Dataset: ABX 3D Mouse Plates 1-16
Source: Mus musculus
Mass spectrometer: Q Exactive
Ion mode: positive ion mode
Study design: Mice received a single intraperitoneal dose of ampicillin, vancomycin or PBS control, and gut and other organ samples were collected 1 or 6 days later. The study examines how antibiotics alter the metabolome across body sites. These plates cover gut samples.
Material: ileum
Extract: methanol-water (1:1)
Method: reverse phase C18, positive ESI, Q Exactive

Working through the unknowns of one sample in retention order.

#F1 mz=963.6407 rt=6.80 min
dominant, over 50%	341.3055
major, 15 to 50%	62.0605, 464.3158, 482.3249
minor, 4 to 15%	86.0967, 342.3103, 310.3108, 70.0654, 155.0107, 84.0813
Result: Tentative composition C46H97N2O14P2+. (p = 0.89).
Peaks: 62.0605 = C2H8NO+ | 70.0654 = C4H8N+ | 84.0813 = C5H10N+ | 86.0967 = C5H12N+ | 155.0107 = C3H8O5P+ | 310.3108 = C20H40NO+ | 341.3055 = C21H41O3+

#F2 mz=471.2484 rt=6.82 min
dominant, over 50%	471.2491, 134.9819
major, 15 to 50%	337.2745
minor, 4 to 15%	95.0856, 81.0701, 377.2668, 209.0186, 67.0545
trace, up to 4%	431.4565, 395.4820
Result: Tentatively CCCCCC=CCC=CCCCCCCCC(=O)OCC(O)COP(=O)(O)OC or a related isomer (C22H41O7P, [M+Na]+). Likely class: Glycerophospholipids. (p = 0.55).
Possible structures for C22H41O7P [M+Na]+ (probability): CCCCCC=CCC=CCCCCCCCC(=O)OCC(O)COP(=O)(O)OC, p=55% | CCCCCC=CCC=CCCCCCCCC(=O)OC(CO)COP(=O)(O)OC (in silico), p=6% | not listed, p=39%
Peaks: 67.0545 = C5H7+ | 81.0701 = C6H9+ | 95.0856 = C7H11+ | 134.9819 = CH5NaO4P+ | 209.0186 = C4H11NaO6P+ | 337.2745 = C21H37O3+ | 377.2668 = C21H38NaO4+ (loss of CH3O3P) | 471.2491 = C22H41NaO7P+ (precursor)

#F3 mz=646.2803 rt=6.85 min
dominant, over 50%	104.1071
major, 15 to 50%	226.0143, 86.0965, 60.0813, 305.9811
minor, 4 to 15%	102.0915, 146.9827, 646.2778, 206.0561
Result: Small ions: 104.1071 C5H14NO+, 102.0915 C5H12NO+, 86.0965 C5H12N+, 60.0813 C3H10N+. Possible markers: 104.1071 (choline), 86.0965 (leucine or isoleucine immonium). Formula candidates: C24H50NNaO15P+ (score 0.20, explains 96%). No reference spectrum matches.

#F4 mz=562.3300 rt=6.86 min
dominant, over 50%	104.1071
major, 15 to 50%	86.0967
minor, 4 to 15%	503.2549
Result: Tentatively the lipid LPC 18:0 (C26H54NO7P, [M+K]+). (p = 0.56).
Peaks: 86.0967 = C5H12N+ | 104.1071 = C5H14NO+ | 503.2549 = C23H45KO7P+ (loss of C3H9N)

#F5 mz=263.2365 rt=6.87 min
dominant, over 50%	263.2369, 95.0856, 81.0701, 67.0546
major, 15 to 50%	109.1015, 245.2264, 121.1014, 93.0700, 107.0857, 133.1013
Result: Ion formula C18H31O+; adduct and structure open. (p = 1.00).
Peaks: 67.0546 = C5H7+ | 81.0701 = C6H9+ | 93.0700 = C7H9+ | 95.0856 = C7H11+ | 107.0857 = C8H11+ | 109.1015 = C8H13+ | 121.1014 = C9H13+ | 133.1013 = C10H13+ | 245.2264 = C18H29+ (loss of H2O) | 263.2369 = C18H31O+ (precursor)

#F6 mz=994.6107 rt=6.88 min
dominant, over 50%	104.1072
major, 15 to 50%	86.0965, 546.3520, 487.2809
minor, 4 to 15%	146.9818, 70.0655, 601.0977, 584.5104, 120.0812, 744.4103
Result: Small ions: 120.0812 C8H10N+, 104.1072 C5H14NO+, 86.0965 C5H12N+, 70.0655 C4H8N+. Possible markers: 104.1072 (choline), 86.0965 (leucine or isoleucine immonium). Formula: undetermined. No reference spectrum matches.

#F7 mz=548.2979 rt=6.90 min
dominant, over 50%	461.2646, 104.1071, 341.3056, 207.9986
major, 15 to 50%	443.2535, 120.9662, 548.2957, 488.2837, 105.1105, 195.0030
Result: Tentatively the lipid LPS 18:0 (C24H48NO9P, [M+Na]+). (p = 0.67).
Peaks: 104.1071 = C5H14NO+ | 195.0030 = C3H9NaO6P+ | 207.9986 = C3H8NNaO6P+ | 341.3056 = C21H41O3+ | 443.2535 = C21H41NaO6P+ | 548.2957 = C24H48NNaO9P+ (precursor)

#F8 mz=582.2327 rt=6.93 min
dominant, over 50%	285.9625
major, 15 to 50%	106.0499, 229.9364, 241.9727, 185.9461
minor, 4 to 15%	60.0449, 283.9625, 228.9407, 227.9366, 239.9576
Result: Small ions: 106.0499 C3H8NO3+, 60.0449 C2H6NO+. Formula: undetermined. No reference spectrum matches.

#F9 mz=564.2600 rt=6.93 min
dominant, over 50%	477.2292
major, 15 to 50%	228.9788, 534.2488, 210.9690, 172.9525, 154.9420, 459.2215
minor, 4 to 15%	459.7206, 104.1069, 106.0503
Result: Losses from the precursor: CH2O to 534.2488. Small ions: 106.0503 C3H8NO3+, 104.1069 C5H14NO+. Formula candidates: C27H43NNaO8S+ (score 0.11, explains 76%). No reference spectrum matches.

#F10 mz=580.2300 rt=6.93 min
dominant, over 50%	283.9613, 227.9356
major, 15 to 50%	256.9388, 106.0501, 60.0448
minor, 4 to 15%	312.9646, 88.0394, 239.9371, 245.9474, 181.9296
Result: Small ions: 106.0501 C3H8NO3+, 88.0394 C3H6NO2+, 60.0448 C2H6NO+. Formula: undetermined. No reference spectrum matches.

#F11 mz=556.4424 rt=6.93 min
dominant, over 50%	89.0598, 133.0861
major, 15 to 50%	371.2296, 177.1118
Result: [M+NH4]+ of C28H58O9; probably Octaethylene glycol monododecyl ether, CCCCCCCCCCCCOCCOCCOCCOCCOCCOCCOCCOCCO or a near isomer. Likely class: Organooxygen compounds. (p = 0.74).
Possible structures for C28H58O9 [M+NH4]+ (probability): Octaethylene glycol monododecyl ether, CCCCCCCCCCCCOCCOCCOCCOCCOCCOCCOCCOCCO, p=74% | not listed, p=26%
Peaks: 89.0598 = C4H9O2+ | 133.0861 = C6H13O3+ | 177.1118 = C8H17O4+ | 371.2296 = C16H35O9+

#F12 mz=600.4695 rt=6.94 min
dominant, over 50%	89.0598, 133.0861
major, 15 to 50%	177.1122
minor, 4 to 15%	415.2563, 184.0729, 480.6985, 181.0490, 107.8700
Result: [M+NH4]+ of C30H62O10; probably Polidocanol, CCCCCCCCCCCCOCCOCCOCCOCCOCCOCCOCCOCCOCCO or a near isomer. (p = 0.86).
Possible structures for C30H62O10 [M+NH4]+ (probability): Polidocanol, CCCCCCCCCCCCOCCOCCOCCOCCOCCOCCOCCOCCOCCO, p=86% | not listed, p=14%
Peaks: 89.0598 = C4H9O2+ | 133.0861 = C6H13O3+ | 177.1122 = C8H17O4+ | 181.0490 = C9H9O4+ | 415.2563 = C18H39O10+

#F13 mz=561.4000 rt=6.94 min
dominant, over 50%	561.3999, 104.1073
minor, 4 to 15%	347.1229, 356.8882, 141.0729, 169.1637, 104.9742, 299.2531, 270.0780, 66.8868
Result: Tentative composition C28H58NaO9+. Another ion of the same compound would help confirm this.

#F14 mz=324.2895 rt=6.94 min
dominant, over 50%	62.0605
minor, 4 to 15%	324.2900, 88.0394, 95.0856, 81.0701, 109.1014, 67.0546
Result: Tentatively the lipid NAE 18:2 (C20H37NO2, [M+H]+). (p = 0.66).
Peaks: 62.0605 = C2H8NO+ | 67.0546 = C5H7+ | 81.0701 = C6H9+ | 88.0394 = C3H6NO2+ | 95.0856 = C7H11+ | 109.1014 = C8H13+ | 324.2900 = C20H38NO2+ (precursor)

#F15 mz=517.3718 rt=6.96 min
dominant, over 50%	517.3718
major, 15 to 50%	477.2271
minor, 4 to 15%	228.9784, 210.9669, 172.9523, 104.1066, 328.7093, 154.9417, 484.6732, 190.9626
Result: Ion formula C26H54NaO8+; adduct and structure open. Another ion of the same compound would help confirm this.

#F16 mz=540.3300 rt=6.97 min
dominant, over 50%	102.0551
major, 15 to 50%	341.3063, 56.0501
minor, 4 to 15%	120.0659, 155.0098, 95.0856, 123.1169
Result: Likely formula C25H50NO9P ([M+H]+, ion C25H51NO9P+). (p = 0.98).
Possible structures for C25H50NO9P [M+H]+ (probability): CCCCCCCCCCCCCCCCCC(=O)OCC(O)COP(=O)(O)OC(C)C(N)C(=O)O, p=28% | CCCCCCCCCCCCCCCCCC(=O)OCC(O)COP(=O)(O)OCC(NC)C(=O)O, p=9% | CCCCCCCCCCCCCCCCCC(=O)OCC(O)COP(=O)(O)OCC(N)C(=O)OC, p=3% | not listed, p=60%
Peaks: 56.0501 = C3H6N+ | 95.0856 = C7H11+ | 102.0551 = C4H8NO2+ | 120.0659 = C4H10NO3+ | 123.1169 = C9H15+ | 155.0098 = C3H8O5P+ | 341.3063 = C21H41O3+

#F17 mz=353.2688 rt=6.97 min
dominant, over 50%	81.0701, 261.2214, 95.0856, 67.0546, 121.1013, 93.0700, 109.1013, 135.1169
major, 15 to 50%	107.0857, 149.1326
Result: Tentatively the lipid MG 18:3 (C21H36O4, [M+H]+). (p = 0.57).
Peaks: 67.0546 = C5H7+ | 81.0701 = C6H9+ | 93.0700 = C7H9+ | 95.0856 = C7H11+ | 107.0857 = C8H11+ | 109.1013 = C8H13+ | 121.1013 = C9H13+ | 135.1169 = C10H15+ | 149.1326 = C11H17+ | 261.2214 = C18H29O+ (loss of C3H8O3)

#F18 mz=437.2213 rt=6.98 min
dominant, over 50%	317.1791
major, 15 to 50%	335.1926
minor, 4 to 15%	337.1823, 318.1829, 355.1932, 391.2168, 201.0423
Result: Formula candidates: C21H33N4O4S+ (score 0.16, explains 86%). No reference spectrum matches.

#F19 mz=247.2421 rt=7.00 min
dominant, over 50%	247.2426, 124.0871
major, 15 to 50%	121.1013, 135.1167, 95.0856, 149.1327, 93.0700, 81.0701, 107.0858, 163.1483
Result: Ion formula C18H31+; adduct and structure open. (p = 1.00).
Possible structures (probability): octadeca-7,9,12-trien-6-ol, CCCCCC=CCC=CC=CC(O)CCCCC as [M+H-H2O]+, p=16% | octadeca-9,12,15-trien-8-ol, CCC=CCC=CCC=CC(O)CCCCCCC as [M+H-H2O]+, p=8% | octadeca-3,6,9,12-tetraene, CCC=CCC=CCC=CCC=CCCCCC as [M+H]+, p=6% | not listed, p=70%
Peaks: 81.0701 = C6H9+ | 93.0700 = C7H9+ | 95.0856 = C7H11+ | 107.0858 = C8H11+ | 121.1013 = C9H13+ | 135.1167 = C10H15+ | 149.1327 = C11H17+ (loss of C7H14) | 163.1483 = C12H19+ (loss of C6H12) | 247.2426 = C18H31+ (precursor)

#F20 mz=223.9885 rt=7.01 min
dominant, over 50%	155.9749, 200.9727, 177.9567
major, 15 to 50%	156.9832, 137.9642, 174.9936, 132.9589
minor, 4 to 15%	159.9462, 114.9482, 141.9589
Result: Reads as inorganic or metal-containing ion. (p = 0.80)

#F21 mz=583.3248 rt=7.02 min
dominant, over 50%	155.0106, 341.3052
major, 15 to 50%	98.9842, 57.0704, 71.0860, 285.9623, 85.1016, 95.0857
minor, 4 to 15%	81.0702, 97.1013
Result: Likely the lipid LPI 18:0 (C27H53O12P, [M+H-H2O]+). (p = 0.81).
Peaks: 57.0704 = C4H9+ | 71.0860 = C5H11+ | 81.0702 = C6H9+ | 85.1016 = C6H13+ | 95.0857 = C7H11+ | 97.1013 = C7H13+ | 98.9842 = H4O4P+ | 155.0106 = C3H8O5P+ | 341.3052 = C21H41O3+

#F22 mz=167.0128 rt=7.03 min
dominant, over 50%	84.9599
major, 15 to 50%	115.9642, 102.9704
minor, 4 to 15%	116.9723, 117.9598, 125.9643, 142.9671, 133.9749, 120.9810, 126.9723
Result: Reads as inorganic or metal-containing ion. (p = 0.80)

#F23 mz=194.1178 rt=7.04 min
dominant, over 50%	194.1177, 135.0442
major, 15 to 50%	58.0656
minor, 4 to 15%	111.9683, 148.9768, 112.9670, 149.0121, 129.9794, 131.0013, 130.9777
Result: Likely formula C11H16NO2 ([M]+, ion C11H16NO2+). (p = 0.73).
Possible structures for C11H16NO2 [M]+ (probability): (4-carboxyphenyl)methyl-trimethylazanium, C[N+](C)(C)Cc1ccc(C(=O)O)cc1, p=50% | not listed, p=50%
Peaks: 58.0656 = C3H8N+ | 135.0442 = C8H7O2+ (loss of C3H9N) | 194.1177 = C11H16NO2+ (precursor)

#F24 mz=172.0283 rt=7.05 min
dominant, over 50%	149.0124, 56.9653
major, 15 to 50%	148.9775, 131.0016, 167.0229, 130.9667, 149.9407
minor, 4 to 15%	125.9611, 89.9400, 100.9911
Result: Reads as calcium adduct ion (CaC6H9N2Na+). (p = 0.75)

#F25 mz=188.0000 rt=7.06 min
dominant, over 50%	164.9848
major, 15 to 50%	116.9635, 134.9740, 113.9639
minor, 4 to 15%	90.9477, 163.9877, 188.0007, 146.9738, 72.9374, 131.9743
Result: Reads as inorganic or metal-containing ion. (p = 0.80)

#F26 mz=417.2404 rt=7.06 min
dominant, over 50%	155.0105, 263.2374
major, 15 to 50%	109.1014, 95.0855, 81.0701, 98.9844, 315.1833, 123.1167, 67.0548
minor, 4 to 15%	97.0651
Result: Tentative composition C21H38O6P+. (p = 0.64).
Possible structures for C21H37O6P [M+H]+ (probability): CPA(18:2(9Z,12Z)/0:0), CCCCCC=CCC=CCCCCCCCC(=O)OCC1COP(=O)(O)O1, p=43% | not listed, p=57%
Peaks: 67.0548 = C5H7+ | 81.0701 = C6H9+ | 95.0855 = C7H11+ | 97.0651 = C6H9O+ | 98.9844 = H4O4P+ | 109.1014 = C8H13+ | 123.1167 = C9H15+ | 155.0105 = C3H8O5P+ | 263.2374 = C18H31O+

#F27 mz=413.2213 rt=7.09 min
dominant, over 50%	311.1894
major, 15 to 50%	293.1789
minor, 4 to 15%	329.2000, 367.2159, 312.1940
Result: Losses from the precursor: CH2O2 to 367.2159. Formula candidates: C19H33N4O4S+ (score 0.34, explains 96%). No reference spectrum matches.

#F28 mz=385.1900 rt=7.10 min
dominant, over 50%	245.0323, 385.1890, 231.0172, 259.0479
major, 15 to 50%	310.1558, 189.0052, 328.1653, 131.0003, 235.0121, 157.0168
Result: Reads as metal adduct ion. (p = 0.84)

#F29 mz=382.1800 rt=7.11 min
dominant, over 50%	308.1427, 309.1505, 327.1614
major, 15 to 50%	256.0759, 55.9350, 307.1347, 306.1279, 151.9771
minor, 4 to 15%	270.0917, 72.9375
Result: Reads as iron adduct ion (FeC16H37NO3Cl+). (p = 0.69)

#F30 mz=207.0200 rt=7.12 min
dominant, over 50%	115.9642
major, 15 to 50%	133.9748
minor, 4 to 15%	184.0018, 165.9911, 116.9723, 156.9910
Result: Reads as inorganic or metal-containing ion. A better scan would help confirm this. (p = 0.78)

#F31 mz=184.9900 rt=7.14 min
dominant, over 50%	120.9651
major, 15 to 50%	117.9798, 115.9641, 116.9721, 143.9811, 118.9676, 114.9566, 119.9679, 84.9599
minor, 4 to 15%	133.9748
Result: Reads as inorganic or metal-containing ion. (p = 0.80)

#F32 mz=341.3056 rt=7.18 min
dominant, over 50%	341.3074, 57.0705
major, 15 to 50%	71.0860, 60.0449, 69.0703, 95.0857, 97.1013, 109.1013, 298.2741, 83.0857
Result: Likely the lipid MG 18:0 (C21H42O4, [M+H-H2O]+). (p = 0.78).
Peaks: 57.0705 = C4H9+ | 69.0703 = C5H9+ | 71.0860 = C5H11+ | 83.0857 = C6H11+ | 95.0857 = C7H11+ | 97.1013 = C7H13+ | 109.1013 = C8H13+ | 341.3074 = C21H41O3+ (precursor)

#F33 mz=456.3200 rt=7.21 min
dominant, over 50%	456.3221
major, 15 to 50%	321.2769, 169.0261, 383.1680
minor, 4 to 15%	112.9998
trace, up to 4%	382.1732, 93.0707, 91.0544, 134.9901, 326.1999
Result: Small ions: 93.0707 C7H9+, 91.0544 C7H7+. Formula: undetermined. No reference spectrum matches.

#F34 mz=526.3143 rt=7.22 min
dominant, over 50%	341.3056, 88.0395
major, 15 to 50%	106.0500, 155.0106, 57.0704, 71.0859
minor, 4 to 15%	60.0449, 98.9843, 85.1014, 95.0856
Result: Tentatively the lipid LPS 18:0 (C24H48NO9P, [M+H]+). (p = 0.69).
Peaks: 57.0704 = C4H9+ | 60.0449 = C2H6NO+ | 71.0859 = C5H11+ | 85.1014 = C6H13+ | 88.0395 = C3H6NO2+ | 95.0856 = C7H11+ | 98.9843 = H4O4P+ | 106.0500 = C3H8NO3+ | 155.0106 = C3H8O5P+ | 341.3056 = C21H41O3+
